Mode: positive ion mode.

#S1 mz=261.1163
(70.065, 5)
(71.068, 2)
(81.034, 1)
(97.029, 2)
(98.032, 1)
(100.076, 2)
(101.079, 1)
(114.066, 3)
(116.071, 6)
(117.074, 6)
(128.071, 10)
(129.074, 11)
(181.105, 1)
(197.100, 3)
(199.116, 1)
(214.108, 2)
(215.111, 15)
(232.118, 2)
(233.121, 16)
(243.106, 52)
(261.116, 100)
Composition C11H18NO6+; not identified further. The selected precursor is its M+1 isotope peak. Retention 7.5 min. Energy setting: 30.

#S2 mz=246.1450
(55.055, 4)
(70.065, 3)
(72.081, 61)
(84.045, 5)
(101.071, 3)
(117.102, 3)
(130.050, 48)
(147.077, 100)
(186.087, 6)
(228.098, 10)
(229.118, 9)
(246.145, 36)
[M+H]+ of C10H19N3O4; a weak lead is H-Val-Gln-OH, CC(C)C(N)C(=O)NC(CCC(N)=O)C(=O)O or something close to it. Likely class: Carboxylic acids and derivatives. (p = 0.65). Retention 7.5 min. Energy setting: 30.
Assigned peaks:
246.145 C10H20N3O4+ (precursor)
229.118 C10H17N2O4+
186.087 C7H12N3O3+
147.077 C5H11N2O3+
130.050 C5H8NO3+
84.045 C4H6NO+
72.081 C4H10N+
55.055 C4H7+
Structure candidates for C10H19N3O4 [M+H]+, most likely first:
65% H-Val-Gln-OH, CC(C)C(N)C(=O)NC(CCC(N)=O)C(=O)O
35% other

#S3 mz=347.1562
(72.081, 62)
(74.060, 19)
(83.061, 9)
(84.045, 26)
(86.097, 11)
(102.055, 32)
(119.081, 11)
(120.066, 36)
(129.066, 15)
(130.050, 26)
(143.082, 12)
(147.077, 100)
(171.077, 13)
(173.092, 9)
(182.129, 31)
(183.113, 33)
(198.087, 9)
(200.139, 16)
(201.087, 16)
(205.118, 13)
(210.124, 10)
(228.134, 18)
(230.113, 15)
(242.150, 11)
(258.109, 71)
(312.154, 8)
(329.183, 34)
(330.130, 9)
[M+H]+ of C13H22N4O7; a weak lead is Gln-Ala-Glu, CC(NC(=O)C(N)CCC(N)=O)C(=O)NC(CCC(=O)O)C(=O)O or something close to it. (p = 0.50) The spectrum may be mixed. Retention 7.5 min. Energy setting: 30.
Assigned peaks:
330.130 C13H20N3O7+
258.109 C10H16N3O5+
242.150 C11H20N3O3+
230.113 C9H16N3O4+
228.134 C10H18N3O3+
210.124 C10H16N3O2+
205.118 C8H17N2O4+
201.087 C8H13N2O4+
200.139 C9H18N3O2+
198.087 C8H12N3O3+
183.113 C9H15N2O2+
182.129 C9H16N3O+
173.092 C7H13N2O3+
171.077 C7H11N2O3+
147.077 C5H11N2O3+
143.082 C6H11N2O2+
130.050 C5H8NO3+
129.066 C5H9N2O2+
120.066 C4H10NO3+
119.081 C4H11N2O2+
102.055 C4H8NO2+
86.097 C5H12N+
84.045 C4H6NO+
83.061 C4H7N2+
74.060 C3H8NO+
72.081 C4H10N+

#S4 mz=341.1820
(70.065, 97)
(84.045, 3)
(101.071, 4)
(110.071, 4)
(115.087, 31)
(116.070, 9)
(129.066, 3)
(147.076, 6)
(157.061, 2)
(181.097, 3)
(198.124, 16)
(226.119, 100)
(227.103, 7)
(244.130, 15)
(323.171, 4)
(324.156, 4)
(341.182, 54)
[M+H]+ of C15H24N4O5; a weak lead is Pro-Gln-Pro, NC(=O)CCC(NC(=O)C1CCCN1)C(=O)N1CCCC1C(=O)O or something close to it. Likely class: Polypeptides. (p = 0.54). Retention 7.5 min. Energy setting: 30.
Assigned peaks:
341.182 C15H25N4O5+ (precursor)
324.156 C15H22N3O5+
244.130 C10H18N3O4+
227.103 C10H15N2O4+
226.119 C10H16N3O3+
198.124 C9H16N3O2+
147.076 C5H11N2O3+
116.070 C5H10NO2+
115.087 C5H11N2O+
110.071 C5H8N3+
70.065 C4H8N+
Structure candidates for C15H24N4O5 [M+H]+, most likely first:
54% Pro-Gln-Pro, NC(=O)CCC(NC(=O)C1CCCN1)C(=O)N1CCCC1C(=O)O
46% other

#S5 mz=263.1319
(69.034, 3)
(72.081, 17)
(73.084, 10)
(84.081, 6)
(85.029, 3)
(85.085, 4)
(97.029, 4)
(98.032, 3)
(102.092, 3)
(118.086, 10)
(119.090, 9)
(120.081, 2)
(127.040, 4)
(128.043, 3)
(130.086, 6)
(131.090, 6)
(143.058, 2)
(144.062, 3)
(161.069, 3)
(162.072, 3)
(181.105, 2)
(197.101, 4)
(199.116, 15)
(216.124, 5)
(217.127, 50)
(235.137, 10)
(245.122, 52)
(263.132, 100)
Composition C11H20NO6+; not identified further. The selected precursor is its M+1 isotope peak. Retention 7.6 min. Energy setting: 30.

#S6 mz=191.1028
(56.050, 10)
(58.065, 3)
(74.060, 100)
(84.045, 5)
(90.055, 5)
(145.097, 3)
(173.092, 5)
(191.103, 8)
[M+H]+ of C7H14N2O4; a weak lead is H-thr-ala-oh, CC(NC(=O)C(N)C(C)O)C(=O)O or something close to it. Likely class: Carboxylic acids and derivatives. (p = 0.65). Retention 7.6 min. Energy setting: 30.
Assigned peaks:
191.103 C7H15N2O4+ (precursor)
173.092 C7H13N2O3+
90.055 C3H8NO2+
84.045 C4H6NO+
74.060 C3H8NO+
56.050 C3H6N+
Structure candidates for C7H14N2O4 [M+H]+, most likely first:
65% H-thr-ala-oh, CC(NC(=O)C(N)C(C)O)C(=O)O
35% other

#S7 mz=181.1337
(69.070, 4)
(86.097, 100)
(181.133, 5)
Ion C10H17N2O+, likely [M+H]+ of C10H16N2O; structure open. (p = 0.89). Retention 7.6 min. Energy setting: 30.
Assigned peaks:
181.133 C10H17N2O+ (precursor)
86.097 C5H12N+

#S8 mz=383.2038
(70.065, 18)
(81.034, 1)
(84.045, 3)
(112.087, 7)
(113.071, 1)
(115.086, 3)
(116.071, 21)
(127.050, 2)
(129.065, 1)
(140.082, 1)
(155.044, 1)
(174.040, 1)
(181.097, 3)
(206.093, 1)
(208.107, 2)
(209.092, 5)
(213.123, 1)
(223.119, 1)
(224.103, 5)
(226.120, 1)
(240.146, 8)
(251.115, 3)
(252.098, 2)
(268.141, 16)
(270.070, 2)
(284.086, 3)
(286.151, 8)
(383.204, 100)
Ion C16H27N6O5+, likely [M+H]+ of C16H26N6O5; structure open. (p = 0.75). Retention 7.6 min. Energy setting: 30.
Assigned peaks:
383.204 C16H27N6O5+ (precursor)
286.151 C11H20N5O4+
284.086 C9H12N6O5+•
268.141 C11H18N5O3+
252.098 C11H14N3O4+
251.115 C11H15N4O3+
240.146 C10H18N5O2+
226.120 C10H16N3O3+
224.103 C10H14N3O3+
223.119 C10H15N4O2+
213.123 C10H17N2O3+
209.092 C10H13N2O3+
208.107 C10H14N3O2+
206.093 C10H12N3O2+
181.097 C9H13N2O2+
140.082 C6H10N3O+
129.065 C5H9N2O2+
127.050 C5H7N2O2+
116.071 C5H10NO2+
115.086 C5H11N2O+
113.071 C5H9N2O+
112.087 C5H10N3+
84.045 C4H6NO+
81.034 C5H5O+
70.065 C4H8N+
Structure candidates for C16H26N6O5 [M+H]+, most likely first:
15% N=C(N)NCCCC(NC(=O)C1CCC(=O)N1)C(=O)N1CCCC1C(=O)O (in silico)
85% other

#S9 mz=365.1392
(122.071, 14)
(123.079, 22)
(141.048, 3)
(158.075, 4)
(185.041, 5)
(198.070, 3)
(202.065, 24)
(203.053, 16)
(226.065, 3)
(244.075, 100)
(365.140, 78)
Ranked ion formulas (unconfirmed): C15H21N6O3S+ (score 0.49, explains 82%). Low-mass fragments fit 122.071 C6H8N3+. Retention 7.6 min. Energy setting: 30.

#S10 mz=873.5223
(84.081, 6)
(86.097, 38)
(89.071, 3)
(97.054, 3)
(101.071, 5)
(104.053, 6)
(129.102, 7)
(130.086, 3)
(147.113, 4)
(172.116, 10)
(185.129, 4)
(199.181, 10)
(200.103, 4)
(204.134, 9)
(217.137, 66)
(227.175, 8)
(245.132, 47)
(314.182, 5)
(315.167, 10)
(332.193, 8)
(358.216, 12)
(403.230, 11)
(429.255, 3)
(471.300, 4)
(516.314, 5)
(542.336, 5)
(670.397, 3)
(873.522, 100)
Ion C39H73N10O10S+, likely [M+H]+ of C39H72N10O10S; structure open. (p = 0.78). Retention 7.6 min. Energy setting: 30.
Assigned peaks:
873.522 C39H73N10O10S+ (precursor)
332.193 C13H26N5O5+
227.175 C12H23N2O2+
217.137 C10H21N2OS+
204.134 C8H18N3O3+
199.181 C11H23N2O+
185.129 C9H17N2O2+
172.116 C9H18NS+
147.113 C6H15N2O2+
130.086 C6H12NO2+
129.102 C6H13N2O+
104.053 C4H10NS+
101.071 C4H9N2O+
89.071 C3H9N2O+
86.097 C5H12N+
84.081 C5H10N+

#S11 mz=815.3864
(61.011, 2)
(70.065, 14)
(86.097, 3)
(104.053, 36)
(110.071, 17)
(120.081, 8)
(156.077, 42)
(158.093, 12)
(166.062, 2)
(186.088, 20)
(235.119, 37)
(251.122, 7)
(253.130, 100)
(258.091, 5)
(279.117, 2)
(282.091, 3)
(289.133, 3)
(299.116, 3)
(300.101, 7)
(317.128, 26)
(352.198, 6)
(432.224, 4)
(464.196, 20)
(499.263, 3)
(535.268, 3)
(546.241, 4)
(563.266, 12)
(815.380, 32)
Low-mass fragments fit 158.093 C6H12N3O2+, 156.077 C6H10N3O2+, 120.081 C8H10N+, 110.071 C5H8N3+, 70.065 C4H8N+. Possible markers: 110.071 (histidine immonium). Retention 7.6 min. Energy setting: 30.

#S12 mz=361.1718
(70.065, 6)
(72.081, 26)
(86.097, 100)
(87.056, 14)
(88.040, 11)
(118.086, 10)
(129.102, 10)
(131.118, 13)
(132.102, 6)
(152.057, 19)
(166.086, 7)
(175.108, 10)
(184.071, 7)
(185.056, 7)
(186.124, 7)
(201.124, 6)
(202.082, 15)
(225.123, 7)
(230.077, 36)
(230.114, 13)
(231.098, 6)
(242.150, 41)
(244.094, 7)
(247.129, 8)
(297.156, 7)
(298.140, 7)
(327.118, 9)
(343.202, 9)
[M+H]+ of C14H24N4O7; a weak lead is Asn-Asp-Ile, CCC(C)C(NC(=O)C(CC(=O)O)NC(=O)C(N)CC(N)=O)C(=O)O or something close to it. Likely class: Polypeptides. (p = 0.51). Retention 7.6 min. Energy setting: 30.
Assigned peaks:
298.140 C13H20N3O5+
297.156 C13H21N4O4+
247.129 C10H19N2O5+
244.094 C9H14N3O5+
242.150 C11H20N3O3+
231.098 C9H15N2O5+
230.114 C9H16N3O4+
230.077 C8H12N3O5+
225.123 C11H17N2O3+
202.082 C7H12N3O4+
201.124 C9H17N2O3+
186.124 C8H16N3O2+
185.056 C7H9N2O4+
184.071 C7H10N3O3+
175.108 C7H15N2O3+
166.086 C9H12NO2+
132.102 C6H14NO2+
131.118 C6H15N2O+
129.102 C6H13N2O+
118.086 C5H12NO2+
88.040 C3H6NO2+
87.056 C3H7N2O+
86.097 C5H12N+
72.081 C4H10N+
70.065 C4H8N+
Structure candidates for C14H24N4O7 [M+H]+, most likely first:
26% Asn-Asp-Ile, CCC(C)C(NC(=O)C(CC(=O)O)NC(=O)C(N)CC(N)=O)C(=O)O
5% Asn-Asp-Leu, CC(C)CC(NC(=O)C(CC(=O)O)NC(=O)C(N)CC(N)=O)C(=O)O
69% other

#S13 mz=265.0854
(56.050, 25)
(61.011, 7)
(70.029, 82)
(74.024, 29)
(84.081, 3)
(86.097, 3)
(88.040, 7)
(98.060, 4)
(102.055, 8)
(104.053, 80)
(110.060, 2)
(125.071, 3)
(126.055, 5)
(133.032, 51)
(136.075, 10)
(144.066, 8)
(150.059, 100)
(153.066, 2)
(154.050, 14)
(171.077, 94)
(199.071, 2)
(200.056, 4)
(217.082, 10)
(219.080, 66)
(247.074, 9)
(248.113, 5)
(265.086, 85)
Likely CSCCC(NC(=O)CC(N)C(=O)O)C(=O)O (C9H16N2O5S, [M+H]+). (p = 0.79). Retention 7.7 min. Energy setting: 30.
Assigned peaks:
265.086 C9H17N2O5S+ (precursor)
219.080 C8H15N2O3S+
217.082 C8H13N2O5+
171.077 C7H11N2O3+
154.050 C7H8NO3+
150.059 C5H12NO2S+ from *NC(CCSC)C(=O)O
144.066 C6H10NO3+
136.075 C8H10NO+
133.032 C5H9O2S+ from *C(CCSC)C(=O)O
126.055 C6H8NO2+
104.053 C4H10NS+
102.055 C4H8NO2+
88.040 C3H6NO2+
74.024 C2H4NO2+
70.029 C3H4NO+
61.011 C2H5S+
56.050 C3H6N+
Structure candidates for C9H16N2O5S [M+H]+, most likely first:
79% CSCCC(NC(=O)CC(N)C(=O)O)C(=O)O
21% other

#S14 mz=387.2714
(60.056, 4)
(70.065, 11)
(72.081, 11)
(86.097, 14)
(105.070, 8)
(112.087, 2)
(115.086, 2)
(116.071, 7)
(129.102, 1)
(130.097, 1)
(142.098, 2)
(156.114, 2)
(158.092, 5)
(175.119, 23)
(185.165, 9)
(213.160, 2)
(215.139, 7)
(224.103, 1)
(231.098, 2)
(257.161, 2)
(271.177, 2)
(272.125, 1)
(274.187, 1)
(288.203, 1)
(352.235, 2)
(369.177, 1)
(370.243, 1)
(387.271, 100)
[M+H]+ of C17H34N6O4; a weak lead is VIR, CCC(C)C(NC(=O)C(N)C(C)C)C(=O)NC(CCCN=C(N)N)C(=O)O or something close to it. Likely class: Polypeptides. (p = 0.52). Retention 7.7 min. Energy setting: 30.
Assigned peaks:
387.271 C17H35N6O4+ (precursor)
352.235 C17H30N5O3+
288.203 C12H26N5O3+
274.187 C11H24N5O3+
271.177 C12H23N4O3+
257.161 C11H21N4O3+
215.139 C10H19N2O3+
213.160 C11H21N2O2+
185.165 C10H21N2O+
175.119 C6H15N4O2+
158.092 C6H12N3O2+
156.114 C7H14N3O+
142.098 C6H12N3O+
130.097 C5H12N3O+
129.102 C6H13N2O+
116.071 C5H10NO2+
115.086 C5H11N2O+
112.087 C5H10N3+
105.070 C8H9+
86.097 C5H12N+
72.081 C4H10N+
70.065 C4H8N+
Structure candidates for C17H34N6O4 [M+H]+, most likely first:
18% VIR, CCC(C)C(NC(=O)C(N)C(C)C)C(=O)NC(CCCN=C(N)N)C(=O)O
10% valylleucylarginine, CC(C)CC(NC(=O)C(N)C(C)C)C(=O)NC(CCCN=C(N)N)C(=O)O
72% other

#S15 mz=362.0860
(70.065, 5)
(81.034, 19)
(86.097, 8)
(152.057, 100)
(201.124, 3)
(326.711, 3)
Ion C11H17N5O7P+, likely [M+H]+ of C11H16N5O7P; structure open. (p = 0.96). Retention 7.7 min. Energy setting: 30.
Assigned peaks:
152.057 C5H6N5O+
86.097 C5H12N+
81.034 C5H5O+
70.065 C4H8N+
Structure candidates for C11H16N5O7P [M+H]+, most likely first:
17% COP(=O)(O)OCC1OC(n2cnc3c(=O)[nH]c(N)nc32)CC1O
6% COC1CC(n2cnc3c(=O)[nH]c(N)nc32)OC1COP(=O)(O)O
77% other

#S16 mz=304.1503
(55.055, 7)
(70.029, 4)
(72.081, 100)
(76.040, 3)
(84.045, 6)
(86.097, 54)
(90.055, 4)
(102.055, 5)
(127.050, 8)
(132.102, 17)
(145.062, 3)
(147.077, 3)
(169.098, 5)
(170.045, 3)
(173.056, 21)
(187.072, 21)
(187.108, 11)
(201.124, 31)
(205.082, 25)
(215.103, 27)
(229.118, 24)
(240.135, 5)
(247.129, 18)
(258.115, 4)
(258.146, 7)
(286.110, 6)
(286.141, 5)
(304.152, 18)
Ion C12H22N3O6+, likely [M+H]+ of C12H21N3O6; structure open. Likely class: Polypeptides. (p = 0.94). Retention 7.7 min. Energy setting: 30.
Assigned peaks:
304.152 C12H22N3O6+ (precursor)
286.141 C12H20N3O5+
258.146 C11H20N3O4+
247.129 C10H19N2O5+
240.135 C11H18N3O3+
229.118 C10H17N2O4+
215.103 C9H15N2O4+
205.082 C7H13N2O5+
201.124 C9H17N2O3+
187.108 C8H15N2O3+
187.072 C7H11N2O4+
173.056 C6H9N2O4+
169.098 C8H13N2O2+
132.102 C6H14NO2+
127.050 C5H7N2O2+
102.055 C4H8NO2+
86.097 C5H12N+
84.045 C4H6NO+
72.081 C4H10N+
70.029 C3H4NO+
55.055 C4H7+
Structure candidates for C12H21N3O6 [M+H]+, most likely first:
30% Val-Asp-Ala, CC(NC(=O)C(CC(=O)O)NC(=O)C(N)C(C)C)C(=O)O
70% other

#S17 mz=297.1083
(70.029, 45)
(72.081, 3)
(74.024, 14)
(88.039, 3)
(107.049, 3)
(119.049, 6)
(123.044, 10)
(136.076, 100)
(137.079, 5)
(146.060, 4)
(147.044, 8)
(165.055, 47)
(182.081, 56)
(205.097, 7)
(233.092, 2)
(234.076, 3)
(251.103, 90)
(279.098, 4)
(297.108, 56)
Tentatively NC(CC(=O)NC(Cc1ccc(O)cc1)C(=O)O)C(=O)O (C13H16N2O6, [M+H]+). (p = 0.62). Retention 7.7 min. Energy setting: 30.
Assigned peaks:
297.108 C13H17N2O6+ (precursor)
251.103 C12H15N2O4+
205.097 C11H13N2O2+
182.081 C9H12NO3+
165.055 C9H9O3+
147.044 C9H7O2+
136.076 C8H10NO+
123.044 C7H7O2+
119.049 C8H7O+
74.024 C2H4NO2+
70.029 C3H4NO+
Structure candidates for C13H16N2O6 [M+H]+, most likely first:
62% NC(CC(=O)NC(Cc1ccc(O)cc1)C(=O)O)C(=O)O
9% Aspartyltyrosine, NC(CC(=O)O)C(=O)NC(Cc1ccc(O)cc1)C(=O)O
29% other

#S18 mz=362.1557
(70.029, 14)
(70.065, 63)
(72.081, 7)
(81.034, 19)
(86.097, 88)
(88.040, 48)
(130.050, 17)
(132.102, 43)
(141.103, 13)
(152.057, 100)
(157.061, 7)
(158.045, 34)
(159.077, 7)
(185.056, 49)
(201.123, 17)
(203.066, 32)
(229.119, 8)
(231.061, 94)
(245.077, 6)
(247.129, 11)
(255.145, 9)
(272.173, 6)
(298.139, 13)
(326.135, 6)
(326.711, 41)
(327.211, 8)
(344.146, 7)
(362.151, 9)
Ion C14H24N3O8+, likely [M+H]+ of C14H23N3O8; structure open. (p = 0.99) The spectrum may be mixed. Retention 7.7 min. Energy setting: 30.
Assigned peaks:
344.146 C14H22N3O7+
326.135 C14H20N3O6+
247.129 C10H19N2O5+
245.077 C9H13N2O6+
231.061 C8H11N2O6+
229.119 C10H17N2O4+
203.066 C7H11N2O5+
201.123 C9H17N2O3+
185.056 C7H9N2O4+
159.077 C6H11N2O3+
158.045 C6H8NO4+
157.061 C6H9N2O3+
141.103 C7H13N2O+
132.102 C6H14NO2+
130.050 C5H8NO3+
88.040 C3H6NO2+
86.097 C5H12N+
81.034 C5H5O+
72.081 C4H10N+
70.065 C4H8N+
70.029 C3H4NO+
Structure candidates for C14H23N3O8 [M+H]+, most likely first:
11% Asp-Asp-Ile, CCC(C)C(NC(=O)C(CC(=O)O)NC(=O)C(N)CC(=O)O)C(=O)O
9% Asp-Asp-Leu, CC(C)CC(NC(=O)C(CC(=O)O)NC(=O)C(N)CC(=O)O)C(=O)O
80% other

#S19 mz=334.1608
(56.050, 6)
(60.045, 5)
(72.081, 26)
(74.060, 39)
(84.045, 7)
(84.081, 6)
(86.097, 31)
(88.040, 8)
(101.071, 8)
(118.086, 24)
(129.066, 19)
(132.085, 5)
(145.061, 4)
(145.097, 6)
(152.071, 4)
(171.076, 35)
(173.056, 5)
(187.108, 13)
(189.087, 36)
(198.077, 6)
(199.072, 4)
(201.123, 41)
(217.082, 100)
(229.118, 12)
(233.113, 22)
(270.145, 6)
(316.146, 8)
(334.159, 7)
[M+H]+ of C13H23N3O7; a weak lead is Thr-Asp-Val, CC(C)C(NC(=O)C(CC(=O)O)NC(=O)C(N)C(C)O)C(=O)O or something close to it. Likely class: Carboxylic acids and derivatives. (p = 0.52). Retention 7.7 min. Energy setting: 30.
Assigned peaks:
334.159 C13H24N3O7+ (precursor)
270.145 C12H20N3O4+
233.113 C9H17N2O5+
229.118 C10H17N2O4+
217.082 C8H13N2O5+
201.123 C9H17N2O3+
199.072 C8H11N2O4+
198.077 C9H12NO4+
189.087 C7H13N2O4+
187.108 C8H15N2O3+
173.056 C6H9N2O4+
171.076 C7H11N2O3+
152.071 C8H10NO2+
145.097 C6H13N2O2+
145.061 C5H9N2O3+
129.066 C5H9N2O2+
118.086 C5H12NO2+
101.071 C4H9N2O+
88.040 C3H6NO2+
86.097 C5H12N+
84.081 C5H10N+
84.045 C4H6NO+
74.060 C3H8NO+
72.081 C4H10N+
60.045 C2H6NO+
56.050 C3H6N+
Structure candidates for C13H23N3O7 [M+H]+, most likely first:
38% Thr-Asp-Val, CC(C)C(NC(=O)C(CC(=O)O)NC(=O)C(N)C(C)O)C(=O)O
62% other

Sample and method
Instrument: Thermo Q Exactive HF hybrid Orbitrap
Run details: run type: pooled QC; material: Feces; chromatography: HILIC; XBridge BEH Amide (100 x 2.1mm,2.5um)
Study: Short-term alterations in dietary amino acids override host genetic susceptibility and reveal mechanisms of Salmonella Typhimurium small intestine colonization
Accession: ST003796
